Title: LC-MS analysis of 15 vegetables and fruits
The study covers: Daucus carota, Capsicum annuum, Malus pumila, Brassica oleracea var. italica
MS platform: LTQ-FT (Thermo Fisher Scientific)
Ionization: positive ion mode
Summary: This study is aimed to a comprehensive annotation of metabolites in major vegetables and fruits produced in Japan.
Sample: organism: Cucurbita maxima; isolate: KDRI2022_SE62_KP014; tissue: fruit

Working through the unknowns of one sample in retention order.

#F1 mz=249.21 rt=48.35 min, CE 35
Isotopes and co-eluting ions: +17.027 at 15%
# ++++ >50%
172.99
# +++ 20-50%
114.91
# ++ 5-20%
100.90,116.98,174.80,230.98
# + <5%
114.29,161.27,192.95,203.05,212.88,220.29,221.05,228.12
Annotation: Ion formula probably C13H29O4+. The call may need more than this one scan.

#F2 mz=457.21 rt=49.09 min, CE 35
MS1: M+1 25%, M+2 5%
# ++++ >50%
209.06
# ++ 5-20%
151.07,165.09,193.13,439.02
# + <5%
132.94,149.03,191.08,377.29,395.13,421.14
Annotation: Ion formula probably C22H33O10+. The call may need more than this one scan. Confidence 0.55.

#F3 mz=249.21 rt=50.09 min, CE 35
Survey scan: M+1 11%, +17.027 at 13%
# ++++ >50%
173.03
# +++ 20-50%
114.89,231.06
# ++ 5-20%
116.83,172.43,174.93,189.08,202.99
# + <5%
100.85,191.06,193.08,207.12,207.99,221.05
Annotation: Ion formula probably C13H29O4+. The call may need more than this one scan.

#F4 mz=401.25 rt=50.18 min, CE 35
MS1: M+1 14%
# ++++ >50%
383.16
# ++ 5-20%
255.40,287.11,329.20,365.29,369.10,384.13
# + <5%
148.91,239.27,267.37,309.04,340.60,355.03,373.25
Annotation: Ion formula probably C21H37O7+. The call may need more than this one scan.

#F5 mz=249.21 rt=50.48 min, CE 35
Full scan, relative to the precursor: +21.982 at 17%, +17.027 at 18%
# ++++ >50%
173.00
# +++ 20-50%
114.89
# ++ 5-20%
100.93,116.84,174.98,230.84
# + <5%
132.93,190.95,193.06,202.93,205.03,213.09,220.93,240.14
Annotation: Ion formula probably C13H29O4+. The call may need more than this one scan.

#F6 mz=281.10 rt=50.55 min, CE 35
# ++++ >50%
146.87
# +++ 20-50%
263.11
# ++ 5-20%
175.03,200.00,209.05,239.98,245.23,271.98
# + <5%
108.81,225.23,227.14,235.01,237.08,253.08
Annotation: Ion formula probably C14H17O6+. The call may need more than this one scan.

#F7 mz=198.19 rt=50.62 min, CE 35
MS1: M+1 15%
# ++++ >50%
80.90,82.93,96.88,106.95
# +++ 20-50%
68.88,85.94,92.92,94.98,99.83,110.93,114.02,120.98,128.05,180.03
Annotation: Ion formula probably C12H24NO+. The call may need more than this one scan.

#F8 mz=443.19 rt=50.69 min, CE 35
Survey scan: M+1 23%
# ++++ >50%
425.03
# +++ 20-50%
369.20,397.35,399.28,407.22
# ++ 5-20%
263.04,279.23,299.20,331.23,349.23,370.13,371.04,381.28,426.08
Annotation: Ion formula probably C19H32NaO10+. The call may need more than this one scan.

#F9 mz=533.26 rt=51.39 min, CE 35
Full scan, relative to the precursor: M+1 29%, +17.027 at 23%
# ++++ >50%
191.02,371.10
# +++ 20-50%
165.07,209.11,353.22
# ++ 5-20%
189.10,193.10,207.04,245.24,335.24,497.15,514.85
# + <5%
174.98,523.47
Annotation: Ion formula probably C25H41O12+. The call may need more than this one scan.

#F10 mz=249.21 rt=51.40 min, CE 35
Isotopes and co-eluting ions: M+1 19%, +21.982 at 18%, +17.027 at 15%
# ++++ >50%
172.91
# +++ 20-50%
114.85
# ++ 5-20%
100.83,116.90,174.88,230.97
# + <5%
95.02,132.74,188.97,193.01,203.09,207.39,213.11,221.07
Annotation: Ion formula probably C13H29O4+. The call may need more than this one scan.

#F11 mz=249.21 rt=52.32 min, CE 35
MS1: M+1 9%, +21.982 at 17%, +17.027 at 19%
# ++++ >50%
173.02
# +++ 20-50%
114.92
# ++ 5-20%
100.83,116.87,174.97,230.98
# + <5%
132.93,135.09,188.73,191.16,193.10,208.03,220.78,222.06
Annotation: Ion formula probably C13H29O4+. The call may need more than this one scan.

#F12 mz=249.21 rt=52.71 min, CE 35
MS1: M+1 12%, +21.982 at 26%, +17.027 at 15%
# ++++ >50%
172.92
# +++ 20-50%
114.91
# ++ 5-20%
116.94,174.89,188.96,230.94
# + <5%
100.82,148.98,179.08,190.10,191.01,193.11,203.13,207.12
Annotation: Ion formula probably C13H29O4+. The call may need more than this one scan.

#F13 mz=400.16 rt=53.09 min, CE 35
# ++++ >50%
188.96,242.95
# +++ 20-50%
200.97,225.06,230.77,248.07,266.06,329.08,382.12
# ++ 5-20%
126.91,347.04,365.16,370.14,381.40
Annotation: Ion formula probably C18H26NO9+. The call may need more than this one scan.

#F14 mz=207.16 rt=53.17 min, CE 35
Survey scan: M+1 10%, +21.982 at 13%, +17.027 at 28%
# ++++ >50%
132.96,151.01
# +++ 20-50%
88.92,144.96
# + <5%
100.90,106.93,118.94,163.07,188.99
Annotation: Ion formula probably C10H23O4+. The call may need more than this one scan.

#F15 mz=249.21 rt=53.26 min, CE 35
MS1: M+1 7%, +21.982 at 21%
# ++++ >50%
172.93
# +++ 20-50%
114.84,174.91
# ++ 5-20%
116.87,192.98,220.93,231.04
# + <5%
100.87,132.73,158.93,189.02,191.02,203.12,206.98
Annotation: Ion formula probably C13H29O4+. The call may need more than this one scan.

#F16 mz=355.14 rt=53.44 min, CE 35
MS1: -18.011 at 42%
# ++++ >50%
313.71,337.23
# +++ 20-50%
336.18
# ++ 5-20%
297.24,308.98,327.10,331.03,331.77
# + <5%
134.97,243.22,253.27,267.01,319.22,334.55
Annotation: Ion formula probably C17H23O8+. The call may need more than this one scan.

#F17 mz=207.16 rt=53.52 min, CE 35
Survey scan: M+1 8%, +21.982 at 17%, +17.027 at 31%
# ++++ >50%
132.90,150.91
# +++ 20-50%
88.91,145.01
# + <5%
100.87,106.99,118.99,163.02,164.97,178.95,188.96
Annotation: Ion formula probably C10H23O4+. The call may need more than this one scan.

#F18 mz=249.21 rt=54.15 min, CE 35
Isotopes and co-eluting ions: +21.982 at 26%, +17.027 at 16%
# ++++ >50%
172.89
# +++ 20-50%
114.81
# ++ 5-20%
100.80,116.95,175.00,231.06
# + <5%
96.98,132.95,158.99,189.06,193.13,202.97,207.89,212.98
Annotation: Ion formula probably C13H29O4+. The call may need more than this one scan.

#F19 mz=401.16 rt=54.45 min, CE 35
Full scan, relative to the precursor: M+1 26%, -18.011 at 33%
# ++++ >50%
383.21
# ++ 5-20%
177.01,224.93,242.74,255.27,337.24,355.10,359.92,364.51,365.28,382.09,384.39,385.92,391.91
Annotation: Ion formula probably C22H25O7+. The call may need more than this one scan.

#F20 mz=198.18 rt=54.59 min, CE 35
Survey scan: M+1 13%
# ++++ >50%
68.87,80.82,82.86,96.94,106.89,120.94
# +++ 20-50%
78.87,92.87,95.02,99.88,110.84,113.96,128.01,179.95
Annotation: Ion formula probably C12H24NO+. The call may need more than this one scan.

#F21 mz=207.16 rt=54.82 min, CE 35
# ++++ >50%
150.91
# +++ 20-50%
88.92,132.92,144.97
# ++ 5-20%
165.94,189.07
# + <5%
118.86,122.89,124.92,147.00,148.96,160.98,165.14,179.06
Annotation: Ion formula probably C10H23O4+. The call may need more than this one scan.

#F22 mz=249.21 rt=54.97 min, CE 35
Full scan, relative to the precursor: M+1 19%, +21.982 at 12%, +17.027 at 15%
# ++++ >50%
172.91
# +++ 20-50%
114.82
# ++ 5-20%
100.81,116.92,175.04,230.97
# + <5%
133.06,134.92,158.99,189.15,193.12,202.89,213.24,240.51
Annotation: Ion formula probably C13H29O4+. The call may need more than this one scan.

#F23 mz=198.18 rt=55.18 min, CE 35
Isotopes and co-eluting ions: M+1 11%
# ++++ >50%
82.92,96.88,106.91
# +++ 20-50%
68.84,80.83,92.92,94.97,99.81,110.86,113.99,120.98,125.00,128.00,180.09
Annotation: Ion formula probably C12H24NO+. The call may need more than this one scan.

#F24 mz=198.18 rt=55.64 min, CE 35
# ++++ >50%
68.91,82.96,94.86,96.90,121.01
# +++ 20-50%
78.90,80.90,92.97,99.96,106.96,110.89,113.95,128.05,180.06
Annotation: Ion formula probably C12H24NO+. The call may need more than this one scan.

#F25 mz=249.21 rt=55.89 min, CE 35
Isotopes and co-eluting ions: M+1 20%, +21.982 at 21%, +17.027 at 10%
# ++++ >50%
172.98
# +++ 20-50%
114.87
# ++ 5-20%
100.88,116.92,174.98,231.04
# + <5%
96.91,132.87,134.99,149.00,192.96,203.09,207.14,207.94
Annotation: Ion formula probably C13H29O4+. The call may need more than this one scan.

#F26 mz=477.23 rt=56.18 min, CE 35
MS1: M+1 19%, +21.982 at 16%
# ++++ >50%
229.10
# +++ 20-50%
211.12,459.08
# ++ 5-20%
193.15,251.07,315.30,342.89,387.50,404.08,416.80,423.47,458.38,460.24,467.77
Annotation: Ion formula probably C23H33N4O7+. The call may need more than this one scan. Confidence 0.57.

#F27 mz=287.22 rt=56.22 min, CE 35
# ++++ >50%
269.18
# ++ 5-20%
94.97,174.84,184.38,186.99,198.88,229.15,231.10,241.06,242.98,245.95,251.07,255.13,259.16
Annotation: Ion formula probably C16H31O4+. The call may need more than this one scan.

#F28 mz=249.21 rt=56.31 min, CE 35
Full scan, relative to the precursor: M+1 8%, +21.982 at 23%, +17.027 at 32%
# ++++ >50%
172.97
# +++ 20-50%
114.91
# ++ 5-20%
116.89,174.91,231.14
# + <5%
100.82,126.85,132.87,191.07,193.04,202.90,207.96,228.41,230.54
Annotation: Ion formula probably C13H29O4+. The call may need more than this one scan.

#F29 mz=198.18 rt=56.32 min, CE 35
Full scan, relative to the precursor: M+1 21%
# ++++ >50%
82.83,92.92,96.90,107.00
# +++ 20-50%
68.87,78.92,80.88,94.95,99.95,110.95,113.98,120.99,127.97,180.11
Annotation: Ion formula probably C12H24NO+. The call may need more than this one scan.
